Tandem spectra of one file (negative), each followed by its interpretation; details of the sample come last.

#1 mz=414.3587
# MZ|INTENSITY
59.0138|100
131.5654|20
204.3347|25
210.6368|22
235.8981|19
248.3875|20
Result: Composition C24H48NO4-; not identified further. This scan alone may not settle the call. Much of the strong signal is not assigned to this ion. tR 7.4 min. CE 30.

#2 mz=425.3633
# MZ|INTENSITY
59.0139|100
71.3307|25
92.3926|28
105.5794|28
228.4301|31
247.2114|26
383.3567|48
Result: Composition C26H49O4-; not identified further. The spectrum may be mixed. tR 7.4 min. CE 30.

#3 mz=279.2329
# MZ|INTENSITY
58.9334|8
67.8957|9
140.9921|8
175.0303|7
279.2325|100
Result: Best ion formula, uncertain: C18H31O2-. Another ion of the same compound would help confirm this. tR 7.4 min. CE 30.

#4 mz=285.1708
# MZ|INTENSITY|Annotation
59.0139|100|C2H3O2-
87.0084|28|C3H3O3-
115.9203|23|
121.0302|25|C7H5O2-
166.9363|24|
285.1723|46|C15H25O5- (precursor)
Result: Best ion formula, uncertain: C15H25O5-. Estimated probability 0.85. The spectrum may be mixed. tR 7.4 min. CE 30.

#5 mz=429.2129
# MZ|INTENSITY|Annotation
59.0138|100|C2H3O2-
59.1821|19|
67.4851|22|
70.1261|22|
80.5357|19|
87.0084|26|C3H3O3-
155.0731|21|
Result: Best ion formula, uncertain: C21H33O9-. This scan alone may not settle the call. Estimated probability 0.87. The spectrum may be mixed. tR 7.4 min. CE 30.

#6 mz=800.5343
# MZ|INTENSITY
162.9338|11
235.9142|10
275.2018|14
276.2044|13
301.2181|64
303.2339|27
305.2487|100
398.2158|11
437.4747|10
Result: Best ion formula, uncertain: C43H77NO10P-. tR 7.4 min. CE 30.

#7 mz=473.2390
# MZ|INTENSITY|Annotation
57.0346|16|C3H5O-
59.0139|100|C2H3O2-
73.0303|15|C3H5O2-
74.0567|18|
143.0728|18|
193.0722|15|C7H13O6-
318.3245|18|
Result: Best ion formula, uncertain: C23H37O10-. Another ion of the same compound would help confirm this. Estimated probability 0.68. The spectrum may be mixed. tR 7.4 min. CE 30.

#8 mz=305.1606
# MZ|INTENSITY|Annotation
57.0348|24|C3H5O-
59.0138|100|C2H3O2-
73.0297|17|C3H5O2-
97.0656|20|C6H9O-
113.0606|34|C6H9O2-
141.0177|38|
172.9542|19|
270.1051|20|
Result: Best ion formula, uncertain: C14H25O7-. This scan alone may not settle the call. Estimated probability 0.90. tR 7.4 min. CE 30.

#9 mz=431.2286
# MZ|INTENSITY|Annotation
54.2020|16|
59.0139|100|C2H3O2-
60.7944|17|
70.8988|20|
79.7765|18|
143.0717|31|C7H11O3-
160.4999|16|
Result: Composition C21H35O9-; not identified further. This scan alone may not settle the call. Estimated probability 0.93. The spectrum may be mixed. tR 7.4 min. CE 30.

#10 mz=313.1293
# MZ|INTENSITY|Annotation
59.0137|100|C2H3O2-
87.0086|41|C3H3O3-
91.0226|36|
179.2002|23|
255.1963|38|
Result: Best ion formula, uncertain: C15H21O7-. This scan alone may not settle the call. Estimated probability 0.89. The spectrum may be mixed. tR 7.4 min. CE 30.

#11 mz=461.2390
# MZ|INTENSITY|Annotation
59.0139|100|C2H3O2-
100.3479|14|
112.4760|14|
113.0607|22|C6H9O2-
116.9615|17|
131.6454|14|
160.5194|15|
218.6220|18|
Result: Composition C22H37O10-; not identified further. This scan alone may not settle the call. Estimated probability 0.98. The spectrum may be mixed. tR 7.4 min. CE 30.

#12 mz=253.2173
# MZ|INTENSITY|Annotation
52.4471|8|
55.8343|9|
66.8367|10|
73.4836|8|
82.1278|9|
106.3656|8|
209.1543|63|C13H21O2- (C3H8 lost)
253.2176|100|C16H29O2- (precursor)
Result: Composition C16H29O2-; not identified further. This scan alone may not settle the call. Estimated probability 0.98. The spectrum may be mixed. tR 7.4 min. CE 30.

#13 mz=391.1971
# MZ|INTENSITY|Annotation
59.0140|100|C2H3O2-
87.0089|55|C3H3O3-
237.9777|35|
323.6641|31|
Result: Best ion formula, uncertain: C18H31O9-. Estimated probability 0.88. tR 7.4 min. CE 30.

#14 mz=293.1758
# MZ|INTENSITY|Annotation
59.0139|39|C2H3O2-
59.9799|32|
65.9198|37|
140.9338|39|
193.1605|100|C13H21O-
232.2629|38|
249.1860|60|C16H25O2- (CO2 lost)
254.2792|34|
293.1755|79|C17H25O4- (precursor)
Result: Best ion formula, uncertain: C17H25O4-. Estimated probability 0.78. tR 7.4 min. CE 30.

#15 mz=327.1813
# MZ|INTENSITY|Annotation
59.0139|100|C2H3O2-
87.0086|29|C3H3O3-
92.0283|30|
99.0456|37|C5H7O2-
293.8643|28|
315.7043|27|
Result: Best ion formula, uncertain: C17H27O6-. This scan alone may not settle the call. Estimated probability 0.90. The spectrum may be mixed. tR 7.4 min. CE 30.

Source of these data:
Sample origin: Caenorhabditis elegans
Mass spectrometer: Thermo Orbitrap ID-X Tribrid
Run details: method: negative mode lipidomics, C18; medium: NGM plates with OP50, 51 mM NaCl; genotype: wild type; material: whole worms (day 1 adults); time: day 1 adult; chromatography: Reversed phase; Thermo Accucore Vanquish C18+ UHPLC (100 x 2.1mm, 1.5um)
Data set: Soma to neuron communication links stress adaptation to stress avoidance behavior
